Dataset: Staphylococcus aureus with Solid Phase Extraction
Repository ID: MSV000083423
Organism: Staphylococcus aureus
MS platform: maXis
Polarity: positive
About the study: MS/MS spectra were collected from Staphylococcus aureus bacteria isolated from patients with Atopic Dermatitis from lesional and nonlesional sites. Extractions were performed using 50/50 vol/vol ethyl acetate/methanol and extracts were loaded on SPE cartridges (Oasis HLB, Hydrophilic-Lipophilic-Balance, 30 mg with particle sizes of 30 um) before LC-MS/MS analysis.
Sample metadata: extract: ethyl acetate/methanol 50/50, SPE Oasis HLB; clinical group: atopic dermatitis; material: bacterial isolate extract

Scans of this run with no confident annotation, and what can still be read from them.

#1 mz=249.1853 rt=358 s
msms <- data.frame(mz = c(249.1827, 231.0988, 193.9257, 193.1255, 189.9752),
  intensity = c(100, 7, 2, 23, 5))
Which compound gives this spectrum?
Tentative composition C16H25O2+. This scan alone may not settle the call.

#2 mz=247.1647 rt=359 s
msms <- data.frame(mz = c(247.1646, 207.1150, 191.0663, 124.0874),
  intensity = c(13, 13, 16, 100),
  label = c("C12H19N6+ precursor", NA, NA, "C6H10N3+"))
Annotation?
Tentative composition C12H19N6+. This scan alone may not settle the call.

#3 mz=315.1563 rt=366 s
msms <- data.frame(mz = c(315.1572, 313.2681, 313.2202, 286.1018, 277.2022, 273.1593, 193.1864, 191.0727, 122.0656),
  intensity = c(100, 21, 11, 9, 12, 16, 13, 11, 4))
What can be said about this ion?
Tentative composition C17H24NaO4+. Another ion of the same compound would help confirm this.

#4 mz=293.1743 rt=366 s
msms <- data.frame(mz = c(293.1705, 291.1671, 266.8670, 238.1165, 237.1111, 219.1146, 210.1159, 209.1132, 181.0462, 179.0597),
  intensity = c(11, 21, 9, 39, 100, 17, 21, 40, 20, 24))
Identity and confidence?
Tentative composition C17H25O4+. This scan alone may not settle the call.

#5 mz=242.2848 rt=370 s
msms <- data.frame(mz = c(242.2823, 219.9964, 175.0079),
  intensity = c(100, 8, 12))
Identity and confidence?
Ion formula C16H36N+; adduct and structure open. This scan alone may not settle the call.

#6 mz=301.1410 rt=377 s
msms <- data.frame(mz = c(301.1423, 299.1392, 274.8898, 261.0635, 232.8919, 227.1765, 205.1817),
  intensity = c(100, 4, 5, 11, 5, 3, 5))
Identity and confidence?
Tentative composition C16H22NaO4+. This scan alone may not settle the call.

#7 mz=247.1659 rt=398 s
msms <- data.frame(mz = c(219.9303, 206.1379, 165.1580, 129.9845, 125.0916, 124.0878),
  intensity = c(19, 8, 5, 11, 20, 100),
  label = c(NA, "C10H16N5+", NA, NA, NA, "C6H10N3+"))
What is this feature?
Tentative composition C12H19N6+. This scan alone may not settle the call.

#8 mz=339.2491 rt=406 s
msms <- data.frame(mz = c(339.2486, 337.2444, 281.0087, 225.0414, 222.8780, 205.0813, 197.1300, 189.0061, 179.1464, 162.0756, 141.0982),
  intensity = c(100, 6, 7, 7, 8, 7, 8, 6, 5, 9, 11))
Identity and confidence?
Ion formula C18H36NaO4+; adduct and structure open. Another ion of the same compound would help confirm this.
